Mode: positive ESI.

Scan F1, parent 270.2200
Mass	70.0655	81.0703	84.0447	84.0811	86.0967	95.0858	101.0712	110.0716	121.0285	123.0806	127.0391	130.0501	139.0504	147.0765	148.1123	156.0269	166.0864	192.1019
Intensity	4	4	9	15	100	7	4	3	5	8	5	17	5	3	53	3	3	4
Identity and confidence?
By mass alone: 148.1123 C10H14N+, 95.0858 C7H11+, 86.0967 C5H12N+, 84.0811 C5H10N+. RT = 40 s

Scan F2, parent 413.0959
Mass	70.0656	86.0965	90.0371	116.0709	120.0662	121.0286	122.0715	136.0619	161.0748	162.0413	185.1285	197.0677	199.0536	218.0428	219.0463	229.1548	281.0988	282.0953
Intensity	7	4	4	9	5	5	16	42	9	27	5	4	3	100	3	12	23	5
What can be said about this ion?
Composition C18H18N2NaO8+; not identified further. This ion alone may not settle the call. RT = 45 s

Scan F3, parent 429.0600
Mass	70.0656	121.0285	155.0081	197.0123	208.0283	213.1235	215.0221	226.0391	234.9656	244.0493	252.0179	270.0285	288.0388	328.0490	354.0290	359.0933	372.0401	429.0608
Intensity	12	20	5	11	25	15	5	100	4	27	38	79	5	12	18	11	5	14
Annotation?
Precursor loses C2H5NO2 to 354.0290. By mass alone: 70.0656 C4H8N+. Candidate ion formulas, none certain: C16H17N2O10S+ (score 0.15, explains 93%). RT = 47 s

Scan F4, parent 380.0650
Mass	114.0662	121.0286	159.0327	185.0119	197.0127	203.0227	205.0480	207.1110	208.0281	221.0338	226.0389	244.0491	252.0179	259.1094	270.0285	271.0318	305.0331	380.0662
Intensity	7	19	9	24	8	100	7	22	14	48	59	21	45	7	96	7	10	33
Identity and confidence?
By mass alone: 114.0662 C4H8N3O+. Candidate ion formulas, none certain: C16H15ClN3O6+ (score 0.22, explains 89%). RT = 53 s

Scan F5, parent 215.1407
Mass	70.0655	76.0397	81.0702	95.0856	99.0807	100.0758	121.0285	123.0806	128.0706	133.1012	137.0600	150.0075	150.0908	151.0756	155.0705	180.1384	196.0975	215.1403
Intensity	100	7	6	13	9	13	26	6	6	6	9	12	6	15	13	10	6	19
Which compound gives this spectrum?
By mass alone: 155.0705 C8H11O3+, 133.1012 C10H13+, 123.0806 C8H11O+, 100.0758 C5H10NO+, 99.0807 C6H11O+, 95.0856 C7H11+, 81.0702 C6H9+, 76.0397 C2H6NO2+, 70.0655 C4H8N+. RT = 61 s

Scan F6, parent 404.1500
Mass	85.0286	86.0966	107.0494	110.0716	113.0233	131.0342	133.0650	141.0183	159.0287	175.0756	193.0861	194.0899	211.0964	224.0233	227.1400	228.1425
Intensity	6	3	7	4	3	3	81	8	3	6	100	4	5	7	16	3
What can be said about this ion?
By mass alone: 107.0494 C7H7O+, 85.0286 C4H5O2+. Candidate ion formulas, none certain: C16H26N3O7S+ (score 0.09, explains 98%). RT = 81 s

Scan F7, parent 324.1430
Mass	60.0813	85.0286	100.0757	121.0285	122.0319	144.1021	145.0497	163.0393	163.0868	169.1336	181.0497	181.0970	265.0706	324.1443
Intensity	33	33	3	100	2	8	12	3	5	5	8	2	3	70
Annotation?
Tentative composition C16H22NO6+. RT = 96 s.
Peaks:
- 324.1443 = C16H22NO6+ precursor
- 181.0497 = C9H9O4+
- 145.0497 = C6H9O4+
- 144.1021 = C7H14NO2+
- 121.0285 = C7H5O2+
- 85.0286 = C4H5O2+
- 60.0813 = C3H10N+

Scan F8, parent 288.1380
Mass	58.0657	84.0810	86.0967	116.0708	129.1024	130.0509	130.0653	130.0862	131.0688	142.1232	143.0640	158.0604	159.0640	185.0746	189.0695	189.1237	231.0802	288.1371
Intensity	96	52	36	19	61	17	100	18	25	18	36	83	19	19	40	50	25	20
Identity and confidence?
Candidate ion formulas, none certain: C12H22N3O3S+ (score 0.71, explains 100%). If right, neutral C12H21N3O3S, [M+H]+. Under C12H22N3O3S+: fragment formulas: 231.0802 C9H15N2O3S+, 189.1237 C8H17N2O3+, 189.0695 C7H13N2O2S+, 185.0746 C8H13N2OS+, 158.0604 C10H8NO+, 143.0640 C6H11N2S+, 142.1232 C8H16NO+, 130.0862 C6H12NO2+, 130.0653 C9H8N+, 130.0509 C5H8NO3+, 129.1024 C6H13N2O+, 116.0708 C5H10NO2+, 86.0967 C5H12N+, 84.0810 C5H10N+, 58.0657 C3H8N+. RT = 121 s

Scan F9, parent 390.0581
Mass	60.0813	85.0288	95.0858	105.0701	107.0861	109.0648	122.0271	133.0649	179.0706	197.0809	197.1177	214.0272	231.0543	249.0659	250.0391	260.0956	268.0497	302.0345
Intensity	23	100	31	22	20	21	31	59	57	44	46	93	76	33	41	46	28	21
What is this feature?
Precursor loses C6H8O6 to 214.0272. By mass alone: 107.0861 C8H11+, 105.0701 C8H9+, 95.0858 C7H11+, 85.0288 C4H5O2+, 60.0813 C3H10N+. RT = 138 s

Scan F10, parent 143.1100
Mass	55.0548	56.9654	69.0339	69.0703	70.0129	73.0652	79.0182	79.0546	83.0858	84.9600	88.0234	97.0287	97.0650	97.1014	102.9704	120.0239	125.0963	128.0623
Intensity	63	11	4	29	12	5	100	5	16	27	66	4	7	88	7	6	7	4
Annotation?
Not annotated. RT = 138 s

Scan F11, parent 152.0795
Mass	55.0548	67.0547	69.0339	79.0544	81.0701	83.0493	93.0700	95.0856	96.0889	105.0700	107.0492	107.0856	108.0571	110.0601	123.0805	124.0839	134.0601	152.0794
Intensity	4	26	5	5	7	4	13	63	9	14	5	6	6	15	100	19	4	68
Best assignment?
Tentative composition C9H11O2+. The selected precursor is its M+1 isotope peak. RT = 176 s

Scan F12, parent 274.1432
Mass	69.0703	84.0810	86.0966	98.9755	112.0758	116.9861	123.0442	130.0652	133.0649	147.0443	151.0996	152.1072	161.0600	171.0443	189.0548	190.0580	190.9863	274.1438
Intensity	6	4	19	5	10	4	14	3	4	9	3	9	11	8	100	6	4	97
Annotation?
[M+H]+ of C16H19NO3; best candidate, uncertain: O=C(C=CC=Cc1ccc(O)c(O)c1)N1CCCCC1. RT = 196 s.
Peaks:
- 274.1438 = C16H20NO3+ precursor
- 189.0548 = C11H9O3+
- 171.0443 = C11H7O2+
- 161.0600 = C10H9O2+
- 152.1072 = C9H14NO+
- 147.0443 = C9H7O2+
- 133.0649 = C9H9O+
- 123.0442 = C7H7O2+
- 112.0758 = C6H10NO+
- 86.0966 = C5H12N+
- 84.0810 = C5H10N+
- 69.0703 = C5H9+
Possible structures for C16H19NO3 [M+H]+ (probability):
- O=C(C=CC=Cc1ccc(O)c(O)c1)N1CCCCC1 0.65
- not listed 0.35

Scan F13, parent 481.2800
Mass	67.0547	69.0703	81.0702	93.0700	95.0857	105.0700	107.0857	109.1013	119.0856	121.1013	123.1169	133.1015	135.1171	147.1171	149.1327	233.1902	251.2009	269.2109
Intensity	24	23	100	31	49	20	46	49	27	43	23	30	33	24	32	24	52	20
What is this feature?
Candidate ion formulas, none certain: C26H41O8+ (score 0.84, explains 96%). Under C26H41O8+: assigned ions: 269.2109 C16H29O3+, 251.2009 C16H27O2+, 233.1902 C16H25O+, 149.1327 C11H17+, 147.1171 C11H15+, 135.1171 C10H15+, 133.1015 C10H13+, 123.1169 C9H15+, 121.1013 C9H13+, 119.0856 C9H11+, 109.1013 C8H13+, 107.0857 C8H11+, 105.0700 C8H9+, 95.0857 C7H11+, 93.0700 C7H9+, 81.0702 C6H9+, 69.0703 C5H9+, 67.0547 C5H7+. RT = 226 s

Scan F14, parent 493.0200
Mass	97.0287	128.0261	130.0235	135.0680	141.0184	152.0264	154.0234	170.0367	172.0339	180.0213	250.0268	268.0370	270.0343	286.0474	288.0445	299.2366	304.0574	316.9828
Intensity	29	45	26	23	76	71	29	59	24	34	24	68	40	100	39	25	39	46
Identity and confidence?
By mass alone: 97.0287 C5H5O2+. RT = 244 s

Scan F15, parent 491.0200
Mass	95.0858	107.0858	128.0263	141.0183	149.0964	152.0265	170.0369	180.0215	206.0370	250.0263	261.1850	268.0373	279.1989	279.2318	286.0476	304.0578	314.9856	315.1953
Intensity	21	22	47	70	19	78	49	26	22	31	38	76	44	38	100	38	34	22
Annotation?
By mass alone: 149.0964 C10H13O+, 107.0858 C8H11+, 95.0858 C7H11+. RT = 245 s

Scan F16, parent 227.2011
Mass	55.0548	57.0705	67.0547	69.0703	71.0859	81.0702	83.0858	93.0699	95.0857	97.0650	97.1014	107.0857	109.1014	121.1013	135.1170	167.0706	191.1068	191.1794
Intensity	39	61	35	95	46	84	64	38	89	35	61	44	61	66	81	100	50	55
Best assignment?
Ion C14H27O2+, likely [M+H]+ of C14H26O2; structure open. RT = 248 s.
Peaks:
- 191.1794 = C14H23+
- 121.1013 = C9H13+
- 109.1014 = C8H13+
- 107.0857 = C8H11+
- 97.1014 = C7H13+
- 97.0650 = C6H9O+
- 95.0857 = C7H11+
- 93.0699 = C7H9+
- 83.0858 = C6H11+
- 81.0702 = C6H9+
- 71.0859 = C5H11+
- 69.0703 = C5H9+
- 67.0547 = C5H7+
- 57.0705 = C4H9+
- 55.0548 = C4H7+

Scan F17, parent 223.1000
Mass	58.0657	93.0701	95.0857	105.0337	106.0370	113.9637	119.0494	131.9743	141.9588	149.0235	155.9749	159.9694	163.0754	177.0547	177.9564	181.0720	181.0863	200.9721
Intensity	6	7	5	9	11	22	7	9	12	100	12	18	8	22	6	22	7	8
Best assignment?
By mass alone: 95.0857 C7H11+, 93.0701 C7H9+, 58.0657 C3H8N+. RT = 282 s

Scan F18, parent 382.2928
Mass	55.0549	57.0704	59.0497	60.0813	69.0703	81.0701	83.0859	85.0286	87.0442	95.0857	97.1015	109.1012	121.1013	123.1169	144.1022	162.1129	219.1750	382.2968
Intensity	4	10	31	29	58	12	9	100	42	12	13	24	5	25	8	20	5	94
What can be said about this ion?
Tentative composition C22H40NO4+. RT = 285 s.
Peaks:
- 382.2968 = C22H40NO4+ precursor
- 219.1750 = C15H23O+
- 162.1129 = C7H16NO3+
- 144.1022 = C7H14NO2+
- 123.1169 = C9H15+
- 121.1013 = C9H13+
- 109.1012 = C8H13+
- 97.1015 = C7H13+
- 95.0857 = C7H11+
- 87.0442 = C4H7O2+
- 85.0286 = C4H5O2+
- 83.0859 = C6H11+
- 81.0701 = C6H9+
- 69.0703 = C5H9+
- 60.0813 = C3H10N+
- 59.0497 = C3H7O+
- 57.0704 = C4H9+
- 55.0549 = C4H7+

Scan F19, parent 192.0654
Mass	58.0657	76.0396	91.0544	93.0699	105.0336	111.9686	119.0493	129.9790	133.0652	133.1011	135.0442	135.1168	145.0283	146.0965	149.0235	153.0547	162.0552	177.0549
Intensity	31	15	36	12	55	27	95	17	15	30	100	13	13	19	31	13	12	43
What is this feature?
Ion C10H10NO3+, likely [M+H]+ of C10H9NO3; structure open. RT = 314 s.
Peaks:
- 162.0552 = C9H8NO2+
- 153.0547 = C8H9O3+
- 149.0235 = C8H5O3+
- 145.0283 = C9H5O2+
- 135.0442 = C8H7O2+
- 133.0652 = C9H9O+
- 119.0493 = C8H7O+
- 105.0336 = C7H5O+
- 93.0699 = C7H9+
- 91.0544 = C7H7+
- 76.0396 = C2H6NO2+

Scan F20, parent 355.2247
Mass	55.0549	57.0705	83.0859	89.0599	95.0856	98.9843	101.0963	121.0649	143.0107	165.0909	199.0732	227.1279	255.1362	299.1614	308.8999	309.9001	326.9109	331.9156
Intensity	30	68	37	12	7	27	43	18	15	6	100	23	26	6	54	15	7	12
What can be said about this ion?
Ion C16H36O6P+, likely [M+H]+ of C16H35O6P; structure open. A better scan would help confirm this. RT = 315 s.
Peaks:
- 299.1614 = C12H28O6P+
- 255.1362 = C10H24O5P+
- 199.0732 = C6H16O5P+
- 165.0909 = C10H13O2+
- 143.0107 = C2H8O5P+
- 121.0649 = C8H9O+
- 101.0963 = C6H13O+
- 98.9843 = H4O4P+
- 95.0856 = C7H11+
- 89.0599 = C4H9O2+
- 83.0859 = C6H11+
- 57.0705 = C4H9+
- 55.0549 = C4H7+
Possible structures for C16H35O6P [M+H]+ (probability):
- CCCCOCCOP(=O)(OCCCC)OCCOCCCC (in silico) 0.17
- not listed 0.83

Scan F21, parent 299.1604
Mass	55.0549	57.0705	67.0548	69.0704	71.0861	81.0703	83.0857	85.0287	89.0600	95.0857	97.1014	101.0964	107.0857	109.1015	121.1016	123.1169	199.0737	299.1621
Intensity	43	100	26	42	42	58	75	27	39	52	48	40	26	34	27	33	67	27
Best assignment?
[M+H]+ of C12H27O6P, probably Bis(2-butoxyethyl) hydrogen phosphate, CCCCOCCOP(=O)(O)OCCOCCCC. Class: Organic phosphoric acids and derivatives. RT = 318 s.
Peaks:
- 299.1621 = C12H28O6P+ precursor
- 199.0737 = C6H16O5P+
- 123.1169 = C9H15+
- 121.1016 = C9H13+
- 109.1015 = C8H13+
- 107.0857 = C8H11+
- 101.0964 = C6H13O+
- 97.1014 = C7H13+
- 95.0857 = C7H11+
- 89.0600 = C4H9O2+
- 85.0287 = C4H5O2+
- 83.0857 = C6H11+
- 81.0703 = C6H9+
- 71.0861 = C5H11+
- 69.0704 = C5H9+
- 67.0548 = C5H7+
- 57.0705 = C4H9+
- 55.0549 = C4H7+
Possible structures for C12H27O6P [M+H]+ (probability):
- Bis(2-butoxyethyl) hydrogen phosphate, CCCCOCCOP(=O)(O)OCCOCCCC 0.75
- bis[2-(2-methylpropoxy)ethyl] hydrogen phosphate, CC(C)COCCOP(=O)(O)OCCOCC(C)C 0.05
- not listed 0.20

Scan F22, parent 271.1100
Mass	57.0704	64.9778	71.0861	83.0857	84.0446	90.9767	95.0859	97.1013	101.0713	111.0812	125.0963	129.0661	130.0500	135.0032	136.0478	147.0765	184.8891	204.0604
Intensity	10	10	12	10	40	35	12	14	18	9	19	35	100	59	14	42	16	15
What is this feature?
By mass alone: 147.0765 C5H11N2O3+, 130.0500 C5H8NO3+, 129.0661 C5H9N2O2+, 125.0963 C8H13O+, 111.0812 C7H11O+, 101.0713 C4H9N2O+, 97.1013 C7H13+, 95.0859 C7H11+, 84.0446 C4H6NO+, 83.0857 C6H11+, 71.0861 C5H11+, 57.0704 C4H9+. RT = 456 s

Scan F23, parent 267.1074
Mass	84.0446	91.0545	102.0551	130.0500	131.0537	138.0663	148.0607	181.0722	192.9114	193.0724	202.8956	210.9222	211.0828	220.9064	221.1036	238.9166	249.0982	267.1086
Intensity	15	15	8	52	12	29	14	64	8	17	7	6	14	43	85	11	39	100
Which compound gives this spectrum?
[M+H]+ of C11H14N4O4; best candidate, uncertain: 1-(3-carboxypropyl)-3,7-dimethylxanthine, Cn1cnc2c1c(=O)n(CCCC(=O)O)c(=O)n2C. Class: Imidazopyrimidines. RT = 472 s.
Peaks:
- 267.1086 = C11H15N4O4+ precursor
- 249.0982 = C11H13N4O3+
- 221.1036 = C10H13N4O2+
- 211.0828 = C8H11N4O3+
- 193.0724 = C8H9N4O2+
- 181.0722 = C7H9N4O2+
- 148.0607 = C5H10NO4+
- 138.0663 = C6H8N3O+
- 130.0500 = C5H8NO3+
- 102.0551 = C4H8NO2+
- 91.0545 = C7H7+
- 84.0446 = C4H6NO+
Possible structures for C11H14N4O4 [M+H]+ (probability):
- 1-(3-carboxypropyl)-3,7-dimethylxanthine, Cn1cnc2c1c(=O)n(CCCC(=O)O)c(=O)n2C 0.55
- not listed 0.45

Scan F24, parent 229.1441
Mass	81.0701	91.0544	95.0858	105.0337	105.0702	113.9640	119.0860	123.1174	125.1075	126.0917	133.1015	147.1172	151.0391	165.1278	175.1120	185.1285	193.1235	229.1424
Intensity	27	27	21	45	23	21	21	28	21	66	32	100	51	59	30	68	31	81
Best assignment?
A weak lead: FA 12:2;O2, C12H20O4, [M+H]+. RT = 499 s.
Peaks:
- 229.1424 = C12H21O4+ precursor
- 193.1235 = C12H17O2+
- 175.1120 = C12H15O+
- 165.1278 = C11H17O+
- 147.1172 = C11H15+
- 133.1015 = C10H13+
- 123.1174 = C9H15+
- 119.0860 = C9H11+
- 105.0702 = C8H9+
- 105.0337 = C7H5O+
- 95.0858 = C7H11+
- 91.0544 = C7H7+
- 81.0701 = C6H9+

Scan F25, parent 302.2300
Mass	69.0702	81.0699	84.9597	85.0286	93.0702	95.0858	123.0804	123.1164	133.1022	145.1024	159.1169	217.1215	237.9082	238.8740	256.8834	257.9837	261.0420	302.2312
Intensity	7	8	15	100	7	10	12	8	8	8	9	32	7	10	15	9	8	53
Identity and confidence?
By mass alone: 95.0858 C7H11+, 93.0702 C7H9+, 85.0286 C4H5O2+, 81.0699 C6H9+, 69.0702 C5H9+. RT = 510 s

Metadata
Organism: Homo sapiens
Acquired on: Q Exactive
Method: C18 positive ESI, Q Exactive
Clinical group: healthy
Extract: methanol
Material: urine
Dataset: Amerindians UrbanizationGradient
